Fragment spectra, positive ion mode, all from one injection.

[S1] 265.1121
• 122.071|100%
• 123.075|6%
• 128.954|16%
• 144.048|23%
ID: Best ion formula, uncertain: C12H17N4OS+. Class: Diazines. This scan alone may not settle the call. RT = 171 s.
Peak formulas, by exact mass: 122.071: C6H8N3+; 144.048: C6H10NOS+

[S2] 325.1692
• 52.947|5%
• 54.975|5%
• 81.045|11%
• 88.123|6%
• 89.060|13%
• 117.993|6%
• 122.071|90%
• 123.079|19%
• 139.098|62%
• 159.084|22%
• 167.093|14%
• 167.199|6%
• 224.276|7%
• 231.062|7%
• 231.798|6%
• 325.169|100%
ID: Formula candidates: C15H25N4O2S+ 0.61. If right, neutral C15H24N4O2S, [M+H]+. Assuming C15H25N4O2S+: main product ions: 167.093 C7H11N4O+, 159.084 C8H15OS+, 139.098 C6H11N4+, 122.071 C6H8N3+, 81.045 C4H5N2+. RT = 137 s

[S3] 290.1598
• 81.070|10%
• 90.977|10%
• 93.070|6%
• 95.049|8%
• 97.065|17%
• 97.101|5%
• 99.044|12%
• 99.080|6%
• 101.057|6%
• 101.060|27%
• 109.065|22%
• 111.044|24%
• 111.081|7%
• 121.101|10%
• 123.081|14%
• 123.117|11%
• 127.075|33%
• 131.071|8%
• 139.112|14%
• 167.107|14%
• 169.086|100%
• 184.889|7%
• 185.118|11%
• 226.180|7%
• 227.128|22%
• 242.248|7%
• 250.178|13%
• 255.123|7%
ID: Ion C13H24NO6+, likely [M+NH4]+ of C13H20O6; structure open. RT = 419 s.
Ranked candidates for C13H20O6 [M+NH4]+: 6,8-dioxotridecanedioic acid, O=C(O)CCCCC(=O)CC(=O)CCCCC(=O)O, p=0.05; CCC1CC(=O)OC(C)CC(=O)OC(C)CC(=O)O1, p=0.03; CC(C)(CC(=O)CC(=O)CC(C)(C)C(=O)O)C(=O)O (in silico), p=0.03; none of these, p=0.89
Peak formulas, by exact mass: 81.070: C6H9+; 93.070: C7H9+; 95.049: C6H7O+; 97.065: C6H9O+; 97.101: C7H13+; 99.044: C5H7O2+; 99.080: C6H11O+; 101.060: C5H9O2+; 109.065: C7H9O+; 111.044: C6H7O2+; 111.081: C7H11O+; 121.101: C9H13+; 123.081: C8H11O+; 123.117: C9H15+; 127.075: C7H11O2+; 131.071: C6H11O3+; 139.112: C9H15O+; 167.107: C10H15O2+; 169.086: C9H13O3+; 185.118: C10H17O3+; 227.128: C12H19O4+; 255.123: C13H19O5+

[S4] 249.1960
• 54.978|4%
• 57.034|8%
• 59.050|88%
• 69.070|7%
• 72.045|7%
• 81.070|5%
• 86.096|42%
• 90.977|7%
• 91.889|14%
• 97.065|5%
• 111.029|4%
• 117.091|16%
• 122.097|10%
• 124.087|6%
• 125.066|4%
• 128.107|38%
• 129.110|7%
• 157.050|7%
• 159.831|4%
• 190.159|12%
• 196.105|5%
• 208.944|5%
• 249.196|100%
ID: Ion C15H25N2O+, likely [M+H]+ of C15H24N2O; structure open. RT = 167 s.
Peak formulas, by exact mass: 57.034: C3H5O+; 59.050: C3H7O+; 69.070: C5H9+; 72.045: C3H6NO+; 81.070: C6H9+; 86.096: C5H12N+; 97.065: C6H9O+; 122.097: C8H12N+; 128.107: C7H14NO+; 190.159: C13H20N+; 249.196: precursor

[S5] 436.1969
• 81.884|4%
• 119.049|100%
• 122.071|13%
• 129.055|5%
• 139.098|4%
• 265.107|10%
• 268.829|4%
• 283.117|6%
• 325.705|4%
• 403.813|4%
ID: Best ion formula, uncertain: C22H30NO8+. This ion alone may not settle the call. RT = 250 s.
Peak formulas, by exact mass: 119.049: C8H7O+; 129.055: C6H9O3+; 265.107: C14H17O5+; 283.117: C14H19O6+

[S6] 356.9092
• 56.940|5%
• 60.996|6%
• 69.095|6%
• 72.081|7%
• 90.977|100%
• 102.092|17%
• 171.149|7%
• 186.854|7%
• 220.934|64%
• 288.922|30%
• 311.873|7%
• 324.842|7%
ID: Low-mass fragments fit 102.092 C5H12NO+, 72.081 C4H10N+. RT = 193 s

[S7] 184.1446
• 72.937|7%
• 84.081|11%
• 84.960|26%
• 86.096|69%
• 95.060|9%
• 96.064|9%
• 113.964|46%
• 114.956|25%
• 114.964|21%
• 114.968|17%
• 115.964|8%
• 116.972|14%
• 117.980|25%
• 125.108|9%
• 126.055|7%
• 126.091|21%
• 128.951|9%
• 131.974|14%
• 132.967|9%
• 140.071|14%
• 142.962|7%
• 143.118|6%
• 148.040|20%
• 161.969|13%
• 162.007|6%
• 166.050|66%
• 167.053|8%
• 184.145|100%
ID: Best ion formula, uncertain: C9H18N3O+. This ion alone may not settle the call. Much of the strong signal is not assigned to this ion. RT = 23 s

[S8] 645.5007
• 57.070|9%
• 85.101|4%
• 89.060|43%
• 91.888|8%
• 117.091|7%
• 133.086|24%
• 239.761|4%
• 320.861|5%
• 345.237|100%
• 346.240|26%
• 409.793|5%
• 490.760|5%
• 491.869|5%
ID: Low-mass fragments fit 133.086 C6H13O3+, 117.091 C6H13O2+, 89.060 C4H9O2+, 57.070 C4H9+. Possible markers: 133.086 (polyethylene glycol unit), 89.060 (polyethylene glycol unit). RT = 359 s

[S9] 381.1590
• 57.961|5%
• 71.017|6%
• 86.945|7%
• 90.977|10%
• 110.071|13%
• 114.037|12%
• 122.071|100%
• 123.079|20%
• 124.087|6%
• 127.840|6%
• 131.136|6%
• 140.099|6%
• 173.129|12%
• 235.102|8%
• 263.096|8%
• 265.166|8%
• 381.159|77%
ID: Low-mass fragments fit 173.129 C8H17N2O2+, 124.087 C6H10N3+, 122.071 C6H8N3+, 110.071 C5H8N3+. Formula candidates: C17H25N4O4S+ 0.27. RT = 134 s

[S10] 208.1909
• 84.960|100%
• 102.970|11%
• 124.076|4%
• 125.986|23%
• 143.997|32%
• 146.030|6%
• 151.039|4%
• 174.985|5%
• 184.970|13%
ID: Best ion formula, uncertain: C10H26NO3+. This ion alone may not settle the call. Much of the strong signal is not assigned to this ion. RT = 171 s

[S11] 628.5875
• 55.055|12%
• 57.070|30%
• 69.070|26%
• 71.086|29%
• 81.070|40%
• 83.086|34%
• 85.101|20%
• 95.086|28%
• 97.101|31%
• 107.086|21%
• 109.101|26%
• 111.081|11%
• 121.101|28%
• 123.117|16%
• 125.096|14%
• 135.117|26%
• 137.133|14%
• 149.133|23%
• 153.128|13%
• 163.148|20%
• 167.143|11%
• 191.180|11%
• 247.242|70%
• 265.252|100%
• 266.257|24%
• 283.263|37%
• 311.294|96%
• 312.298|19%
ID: Ion C38H78NO5+, likely [M+NH4]+ of C38H74O5; structure open. RT = 447 s.
Ranked candidates for C38H74O5 [M+NH4]+: (18-ethoxy-18-oxooctadecan-7-yl) 12-hydroxyoctadecanoate, CCCCCCC(O)CCCCCCCCCCC(=O)OC(CCCCCC)CCCCCCCCCCC(=O)OCC, p=0.11; none of these, p=0.89
Peak formulas, by exact mass: 55.055: C4H7+; 57.070: C4H9+; 69.070: C5H9+; 71.086: C5H11+; 81.070: C6H9+; 83.086: C6H11+; 85.101: C6H13+; 95.086: C7H11+; 97.101: C7H13+; 107.086: C8H11+; 109.101: C8H13+; 111.081: C7H11O+; 121.101: C9H13+; 123.117: C9H15+; 125.096: C8H13O+; 135.117: C10H15+; 137.133: C10H17+; 149.133: C11H17+; 153.128: C10H17O+; 163.148: C12H19+; 167.143: C11H19O+; 191.180: C14H23+; 247.242: C18H31+; 265.252: C18H33O+; 283.263: C18H35O2+; 311.294: C20H39O2+

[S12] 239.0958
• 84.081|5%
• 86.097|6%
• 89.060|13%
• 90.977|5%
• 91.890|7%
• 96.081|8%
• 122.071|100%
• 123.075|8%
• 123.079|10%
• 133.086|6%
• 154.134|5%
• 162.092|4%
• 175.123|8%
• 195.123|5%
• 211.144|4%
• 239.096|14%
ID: Low-mass fragments fit 133.086 C6H13O3+, 122.071 C6H8N3+, 96.081 C6H10N+, 89.060 C4H9O2+, 86.097 C5H12N+, 84.081 C5H10N+. Formula candidates: C10H15N4OS+ 0.14. RT = 27 s

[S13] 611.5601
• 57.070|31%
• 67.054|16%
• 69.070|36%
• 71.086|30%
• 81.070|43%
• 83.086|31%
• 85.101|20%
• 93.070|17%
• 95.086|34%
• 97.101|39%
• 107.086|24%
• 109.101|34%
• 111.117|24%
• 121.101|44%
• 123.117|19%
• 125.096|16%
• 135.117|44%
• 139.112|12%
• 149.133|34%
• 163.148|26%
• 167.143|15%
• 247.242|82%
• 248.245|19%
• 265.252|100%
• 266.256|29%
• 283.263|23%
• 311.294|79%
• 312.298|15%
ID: Best ion formula, uncertain: C38H75O5+. This ion alone may not settle the call. RT = 444 s.
Peak formulas, by exact mass: 57.070: C4H9+; 67.054: C5H7+; 69.070: C5H9+; 71.086: C5H11+; 81.070: C6H9+; 83.086: C6H11+; 85.101: C6H13+; 93.070: C7H9+; 95.086: C7H11+; 97.101: C7H13+; 107.086: C8H11+; 109.101: C8H13+; 111.117: C8H15+; 121.101: C9H13+; 123.117: C9H15+; 125.096: C8H13O+; 135.117: C10H15+; 139.112: C9H15O+; 149.133: C11H17+; 163.148: C12H19+; 167.143: C11H19O+; 247.242: C18H31+; 265.252: C18H33O+; 283.263: C18H35O2+; 311.294: C20H39O2+

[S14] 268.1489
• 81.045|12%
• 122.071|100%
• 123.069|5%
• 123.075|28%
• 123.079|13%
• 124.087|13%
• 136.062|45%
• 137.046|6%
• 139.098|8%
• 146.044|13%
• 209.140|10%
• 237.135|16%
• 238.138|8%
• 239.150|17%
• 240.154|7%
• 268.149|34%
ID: Low-mass fragments fit 139.098 C6H11N4+, 124.087 C6H10N3+, 122.071 C6H8N3+, 81.045 C4H5N2+. RT = 21 s

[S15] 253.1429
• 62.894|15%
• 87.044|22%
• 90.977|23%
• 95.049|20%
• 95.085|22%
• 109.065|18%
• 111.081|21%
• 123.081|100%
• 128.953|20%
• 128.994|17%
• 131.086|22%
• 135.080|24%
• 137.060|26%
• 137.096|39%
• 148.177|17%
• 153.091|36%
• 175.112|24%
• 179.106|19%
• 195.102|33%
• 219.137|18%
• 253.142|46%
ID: Best ion formula, uncertain: C14H21O4+. Possibly formed in the source. RT = 201 s.
Peak formulas, by exact mass: 87.044: C4H7O2+; 95.049: C6H7O+; 95.085: C7H11+; 109.065: C7H9O+; 111.081: C7H11O+; 123.081: C8H11O+; 131.086: C10H11+; 135.080: C9H11O+; 137.060: C8H9O2+; 137.096: C9H13O+; 153.091: C9H13O2+; 175.112: C12H15O+; 179.106: C11H15O2+; 195.102: C11H15O3+; 253.142: precursor

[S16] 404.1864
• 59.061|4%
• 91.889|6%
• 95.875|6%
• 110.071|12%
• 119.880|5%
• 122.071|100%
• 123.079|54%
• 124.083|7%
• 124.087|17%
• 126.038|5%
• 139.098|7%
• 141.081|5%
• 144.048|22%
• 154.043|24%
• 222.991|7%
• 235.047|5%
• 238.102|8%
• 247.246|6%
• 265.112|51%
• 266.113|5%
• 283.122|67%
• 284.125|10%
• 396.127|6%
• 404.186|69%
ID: Low-mass fragments fit 124.087 C6H10N3+, 122.071 C6H8N3+, 110.071 C5H8N3+. Formula candidates: C18H26N7O2S+ 0.09. RT = 20 s

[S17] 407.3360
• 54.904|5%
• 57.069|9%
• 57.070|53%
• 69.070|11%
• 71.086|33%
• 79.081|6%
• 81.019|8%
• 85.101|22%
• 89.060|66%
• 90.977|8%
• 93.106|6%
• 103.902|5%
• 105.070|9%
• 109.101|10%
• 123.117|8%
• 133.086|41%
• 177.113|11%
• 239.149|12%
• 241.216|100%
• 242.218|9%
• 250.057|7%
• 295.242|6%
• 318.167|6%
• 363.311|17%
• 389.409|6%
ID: The ion is C22H47O6+. Class: Organooxygen compounds. RT = 348 s.
Peak formulas, by exact mass: 57.069: C4H9+; 57.070: C4H9+; 69.070: C5H9+; 71.086: C5H11+; 81.019: CH5O4+; 85.101: C6H13+; 105.070: C8H9+; 109.101: C8H13+; 123.117: C9H15+; 239.149: C10H23O6+; 363.311: C20H43O5+

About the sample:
Species: Homo sapiens
Acquired on: Q Exactive
Material: stool
Method: positive mode, Q Exactive
Clinical group: schizophrenia
Data set: Schizophrenia and aging study
MassIVE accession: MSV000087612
